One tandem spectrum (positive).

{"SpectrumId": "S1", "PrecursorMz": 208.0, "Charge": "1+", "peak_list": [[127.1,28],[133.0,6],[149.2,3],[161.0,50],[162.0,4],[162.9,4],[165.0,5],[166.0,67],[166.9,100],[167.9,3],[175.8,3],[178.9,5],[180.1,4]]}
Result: Reads as inorganic or metal-containing ion. A better scan would help confirm this. Estimated probability 0.71. It comes off at 911 s.

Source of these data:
Species: Thalassiosira pseudonana
Instrument: Thermo Scientific LTQ FT Ultra
Preparation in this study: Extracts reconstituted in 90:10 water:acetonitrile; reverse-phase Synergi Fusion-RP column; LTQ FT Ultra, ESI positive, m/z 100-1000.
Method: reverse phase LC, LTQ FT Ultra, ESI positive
Extract: 90:10 water:acetonitrile
Study: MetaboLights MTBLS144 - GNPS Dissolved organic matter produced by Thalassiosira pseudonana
Tags: Thalassiosira pseudonana
